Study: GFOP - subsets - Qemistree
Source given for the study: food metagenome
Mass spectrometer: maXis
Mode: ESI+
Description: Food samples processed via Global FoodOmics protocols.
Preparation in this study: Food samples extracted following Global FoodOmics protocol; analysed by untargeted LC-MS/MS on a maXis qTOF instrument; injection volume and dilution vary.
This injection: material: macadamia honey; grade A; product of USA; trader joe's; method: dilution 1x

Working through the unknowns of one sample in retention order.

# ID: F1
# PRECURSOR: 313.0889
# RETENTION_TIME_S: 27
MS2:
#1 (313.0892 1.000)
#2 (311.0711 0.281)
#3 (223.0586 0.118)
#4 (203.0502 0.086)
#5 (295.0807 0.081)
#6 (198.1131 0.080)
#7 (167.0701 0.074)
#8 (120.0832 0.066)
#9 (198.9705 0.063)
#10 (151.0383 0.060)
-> Ion formula probably C12H18NaO8+. Another ion of the same compound would help confirm this.

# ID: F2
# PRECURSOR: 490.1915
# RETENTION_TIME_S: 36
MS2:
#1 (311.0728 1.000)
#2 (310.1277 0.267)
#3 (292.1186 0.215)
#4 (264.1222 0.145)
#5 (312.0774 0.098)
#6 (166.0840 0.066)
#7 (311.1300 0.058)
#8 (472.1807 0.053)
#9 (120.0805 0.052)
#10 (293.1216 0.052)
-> Precursor loses C6H12O6 to 310.1277. Likely formula C21H31NO12 ([M+H]+, ion C21H32NO12+). Some main peaks are unassigned, so the spectrum may be mixed.

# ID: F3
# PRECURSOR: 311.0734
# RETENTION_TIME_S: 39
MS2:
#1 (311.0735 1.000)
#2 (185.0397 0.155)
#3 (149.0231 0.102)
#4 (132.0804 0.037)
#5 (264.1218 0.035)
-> Likely formula C12H16O8 ([M+Na]+, ion C12H16NaO8+).

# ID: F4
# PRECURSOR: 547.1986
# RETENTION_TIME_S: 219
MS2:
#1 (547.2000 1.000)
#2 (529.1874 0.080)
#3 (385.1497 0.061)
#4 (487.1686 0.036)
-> Precursor loses H2O to 529.1874. Ion formula probably C22H36NaO14+. A better scan would help confirm this.

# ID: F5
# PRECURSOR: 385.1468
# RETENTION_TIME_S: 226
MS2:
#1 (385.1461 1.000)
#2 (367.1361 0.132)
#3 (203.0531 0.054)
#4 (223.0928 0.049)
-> Precursor loses H2O to 367.1361, C6H10O5 to 223.0928. Likely formula C16H26O9 ([M+Na]+, ion C16H26NaO9+).
Structure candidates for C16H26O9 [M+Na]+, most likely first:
- CC(O)(COC1OC(CO)C(O)C(O)C1O)C1=C(C(=O)O)CCCC1: 0.40
- CC1CC2OC(=O)C(CO)C2C1COC1OC(CO)C(O)C(O)C1O: 0.12
- other: 0.48

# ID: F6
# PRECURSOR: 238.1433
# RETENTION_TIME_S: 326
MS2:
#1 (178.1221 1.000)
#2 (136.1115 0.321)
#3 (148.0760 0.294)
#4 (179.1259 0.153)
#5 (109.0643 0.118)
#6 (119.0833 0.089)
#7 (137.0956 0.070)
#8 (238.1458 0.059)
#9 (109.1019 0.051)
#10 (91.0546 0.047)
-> Precursor loses C2H4O2 to 178.1221. Likely formula C13H19NO3 ([M+H]+, ion C13H20NO3+).

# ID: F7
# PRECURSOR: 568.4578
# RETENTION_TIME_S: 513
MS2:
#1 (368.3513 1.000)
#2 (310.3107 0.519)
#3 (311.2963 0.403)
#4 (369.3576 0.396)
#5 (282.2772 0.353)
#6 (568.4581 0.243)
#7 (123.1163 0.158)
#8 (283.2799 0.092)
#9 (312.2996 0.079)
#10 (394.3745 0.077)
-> Likely formula C33H61NO6 ([M+H]+, ion C33H62NO6+).
Structure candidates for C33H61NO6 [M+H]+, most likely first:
- CCCCCCCCCCCCCCCCCC(=O)OCCN1C(C)(C)CC(OC(=O)CCC(=O)O)CC1(C)C (in silico): 0.21
- other: 0.79

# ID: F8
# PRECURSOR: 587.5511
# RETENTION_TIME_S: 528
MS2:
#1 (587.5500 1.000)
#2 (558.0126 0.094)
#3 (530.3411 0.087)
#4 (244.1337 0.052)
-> Ion formula probably C36H72N2NaO2+. Another ion of the same compound would help confirm this.

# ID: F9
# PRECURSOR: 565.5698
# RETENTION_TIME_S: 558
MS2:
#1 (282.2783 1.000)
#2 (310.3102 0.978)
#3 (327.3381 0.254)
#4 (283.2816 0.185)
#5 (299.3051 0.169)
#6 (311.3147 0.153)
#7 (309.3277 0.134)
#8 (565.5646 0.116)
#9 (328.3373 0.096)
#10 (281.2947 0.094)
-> [M+H]+ of C36H72N2O2; a weak lead is N-[2-(hexadecanoylamino)ethyl]octadecanamide, CCCCCCCCCCCCCCCCCC(=O)NCCNC(=O)CCCCCCCCCCCCCCC or something close to it.
Structure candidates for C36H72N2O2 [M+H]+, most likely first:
- N-[2-(hexadecanoylamino)ethyl]octadecanamide, CCCCCCCCCCCCCCCCCC(=O)NCCNC(=O)CCCCCCCCCCCCCCC: 0.43
- other: 0.57

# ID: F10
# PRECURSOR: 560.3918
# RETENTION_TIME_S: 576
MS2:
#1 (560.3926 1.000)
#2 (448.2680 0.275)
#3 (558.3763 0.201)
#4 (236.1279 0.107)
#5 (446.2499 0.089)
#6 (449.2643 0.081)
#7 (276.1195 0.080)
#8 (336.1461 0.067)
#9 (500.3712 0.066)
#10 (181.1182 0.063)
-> Precursor loses C2H4O2 to 500.3712. Ion formula probably C31H55NNaO6+. A better scan would help confirm this.

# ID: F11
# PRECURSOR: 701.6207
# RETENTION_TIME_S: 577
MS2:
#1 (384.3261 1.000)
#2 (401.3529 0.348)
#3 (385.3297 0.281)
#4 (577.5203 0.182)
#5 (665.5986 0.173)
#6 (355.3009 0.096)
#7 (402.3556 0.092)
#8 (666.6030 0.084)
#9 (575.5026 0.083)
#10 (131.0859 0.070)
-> Precursor loses 2 H2O to 665.5986. Likely formula C44H80N2O4 ([M+H]+, ion C44H81N2O4+).
Structure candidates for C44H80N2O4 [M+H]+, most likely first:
- CCCCCCC(O)CCCCCCCCCCC(=O)NCc1cccc(CNC(=O)CCCCCCCCCCC(O)CCCCCC)c1: 0.14
- CCCCCCC(O)CCCCCCCCCCC(=O)NCc1ccc(CNC(=O)CCCCCCCCCCC(O)CCCCCC)cc1: 0.07
- CCCC(O)CCCCCCCCCCCCCC(=O)NCc1cccc(CNC(=O)CCCCCCCCCCCCCC(O)CCC)c1: 0.03
- other: 0.76

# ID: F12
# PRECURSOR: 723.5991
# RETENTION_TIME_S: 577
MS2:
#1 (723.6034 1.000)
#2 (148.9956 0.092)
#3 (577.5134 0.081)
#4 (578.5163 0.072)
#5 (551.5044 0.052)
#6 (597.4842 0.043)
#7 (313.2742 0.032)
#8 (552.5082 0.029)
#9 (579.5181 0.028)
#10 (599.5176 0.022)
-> Ion formula probably C44H80N2NaO4+. Another ion of the same compound would help confirm this.

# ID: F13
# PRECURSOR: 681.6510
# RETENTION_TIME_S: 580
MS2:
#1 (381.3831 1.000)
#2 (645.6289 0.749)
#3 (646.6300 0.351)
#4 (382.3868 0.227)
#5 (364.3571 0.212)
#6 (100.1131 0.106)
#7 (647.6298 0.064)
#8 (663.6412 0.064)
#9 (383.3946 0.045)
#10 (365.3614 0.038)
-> Precursor loses 2 H2O to 645.6289. [M+H]+ of C42H84N2O4; a weak lead is CCCCCCC(O)CCCCCCCCCCC(=O)NCCCCCCNC(=O)CCCCCCCCCCC(O)CCCCCC or something close to it.
Structure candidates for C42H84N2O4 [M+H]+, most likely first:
- CCCCCCC(O)CCCCCCCCCCC(=O)NCCCCCCNC(=O)CCCCCCCCCCC(O)CCCCCC: 0.51
- CCCCCCCCC(O)CCCCCCCCC(=O)NCCCCCCNC(=O)CCCCCCCCC(O)CCCCCCCC: 0.04
- other: 0.45

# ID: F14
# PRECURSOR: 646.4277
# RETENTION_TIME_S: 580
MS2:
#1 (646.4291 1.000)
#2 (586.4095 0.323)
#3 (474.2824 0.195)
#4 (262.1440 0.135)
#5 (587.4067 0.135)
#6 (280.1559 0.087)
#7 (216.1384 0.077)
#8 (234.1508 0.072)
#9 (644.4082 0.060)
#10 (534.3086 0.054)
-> Ion formula probably C35H61NNaO8+.

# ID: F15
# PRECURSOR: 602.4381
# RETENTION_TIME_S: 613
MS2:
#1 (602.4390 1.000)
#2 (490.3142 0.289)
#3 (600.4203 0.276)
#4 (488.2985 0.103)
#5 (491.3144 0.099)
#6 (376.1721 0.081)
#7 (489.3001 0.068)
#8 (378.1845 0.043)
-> Candidate ion formulas, none certain: C31H60N3O8+, score 0.20. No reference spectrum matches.

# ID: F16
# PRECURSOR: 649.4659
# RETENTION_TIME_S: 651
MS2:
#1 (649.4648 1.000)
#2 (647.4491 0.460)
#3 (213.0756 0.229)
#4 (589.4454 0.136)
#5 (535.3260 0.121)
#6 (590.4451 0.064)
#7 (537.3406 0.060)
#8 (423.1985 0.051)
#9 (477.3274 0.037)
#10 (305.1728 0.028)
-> Precursor loses C2H4O2 to 589.4454. Candidate ion formulas, none certain: C36H66NaO8+, score 0.22. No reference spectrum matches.

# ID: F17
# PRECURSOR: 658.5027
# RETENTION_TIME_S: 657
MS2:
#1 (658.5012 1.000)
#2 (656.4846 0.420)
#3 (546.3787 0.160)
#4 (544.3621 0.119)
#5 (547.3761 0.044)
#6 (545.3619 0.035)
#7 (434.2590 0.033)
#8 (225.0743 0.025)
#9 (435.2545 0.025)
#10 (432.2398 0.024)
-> Candidate ion formulas, none certain: C40H68NO6+, score 0.30. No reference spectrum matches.

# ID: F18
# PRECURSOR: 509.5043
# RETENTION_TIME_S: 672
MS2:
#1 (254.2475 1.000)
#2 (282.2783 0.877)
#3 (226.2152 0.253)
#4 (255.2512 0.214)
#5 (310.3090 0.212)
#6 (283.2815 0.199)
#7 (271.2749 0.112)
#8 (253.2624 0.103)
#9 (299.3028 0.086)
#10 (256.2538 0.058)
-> [M+H]+ of C32H64N2O2; a weak lead is N-[2-(tetradecanoylamino)ethyl]hexadecanamide, CCCCCCCCCCCCCCCC(=O)NCCNC(=O)CCCCCCCCCCCCC or something close to it.
Structure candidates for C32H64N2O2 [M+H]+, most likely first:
- N-[2-(tetradecanoylamino)ethyl]hexadecanamide, CCCCCCCCCCCCCCCC(=O)NCCNC(=O)CCCCCCCCCCCCC: 0.50
- other: 0.50

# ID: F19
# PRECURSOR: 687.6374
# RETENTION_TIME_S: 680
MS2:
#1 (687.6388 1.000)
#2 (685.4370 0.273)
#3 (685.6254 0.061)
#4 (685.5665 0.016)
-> Ion formula C42H84N2NaO3+; adduct and structure open. Another ion of the same compound would help confirm this.

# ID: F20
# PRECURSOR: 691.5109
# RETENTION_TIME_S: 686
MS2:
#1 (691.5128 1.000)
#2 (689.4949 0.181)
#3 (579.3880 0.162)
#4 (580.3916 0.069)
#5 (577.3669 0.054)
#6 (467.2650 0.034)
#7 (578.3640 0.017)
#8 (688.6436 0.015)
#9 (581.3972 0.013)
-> Candidate ion formulas, none certain: C39H72NaO8+, score 0.11. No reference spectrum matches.

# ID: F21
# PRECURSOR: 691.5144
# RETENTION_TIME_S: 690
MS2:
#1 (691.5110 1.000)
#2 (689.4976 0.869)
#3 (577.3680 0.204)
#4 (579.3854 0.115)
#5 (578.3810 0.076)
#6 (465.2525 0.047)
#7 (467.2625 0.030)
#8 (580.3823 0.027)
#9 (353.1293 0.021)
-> Candidate ion formulas, none certain: C39H72NaO8+, score 0.09. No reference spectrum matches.

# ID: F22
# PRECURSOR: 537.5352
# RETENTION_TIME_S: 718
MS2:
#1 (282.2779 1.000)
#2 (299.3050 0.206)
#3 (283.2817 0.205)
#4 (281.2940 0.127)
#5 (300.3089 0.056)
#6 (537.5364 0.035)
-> [M+H]+ of C34H68N2O2; a weak lead is N-[2-(hexadecanoylamino)ethyl]hexadecanamide, CCCCCCCCCCCCCCCC(=O)NCCNC(=O)CCCCCCCCCCCCCCC or something close to it.
Structure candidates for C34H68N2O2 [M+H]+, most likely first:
- N-[2-(hexadecanoylamino)ethyl]hexadecanamide, CCCCCCCCCCCCCCCC(=O)NCCNC(=O)CCCCCCCCCCCCCCC: 0.68
- other: 0.32

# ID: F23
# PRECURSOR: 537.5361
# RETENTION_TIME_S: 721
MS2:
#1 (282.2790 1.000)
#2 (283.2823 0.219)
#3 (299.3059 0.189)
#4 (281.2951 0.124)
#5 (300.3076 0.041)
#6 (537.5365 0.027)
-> [M+H]+ of C34H68N2O2; a weak lead is N-[2-(hexadecanoylamino)ethyl]hexadecanamide, CCCCCCCCCCCCCCCC(=O)NCCNC(=O)CCCCCCCCCCCCCCC or something close to it.
Structure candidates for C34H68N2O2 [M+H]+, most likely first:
- N-[2-(hexadecanoylamino)ethyl]hexadecanamide, CCCCCCCCCCCCCCCC(=O)NCCNC(=O)CCCCCCCCCCCCCCC: 0.68
- other: 0.32

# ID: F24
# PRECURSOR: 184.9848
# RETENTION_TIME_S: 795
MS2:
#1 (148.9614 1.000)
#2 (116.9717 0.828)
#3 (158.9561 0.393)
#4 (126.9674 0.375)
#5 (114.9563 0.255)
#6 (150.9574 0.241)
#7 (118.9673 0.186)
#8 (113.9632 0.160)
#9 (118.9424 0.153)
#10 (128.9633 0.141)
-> Reads as inorganic or metal-containing ion.
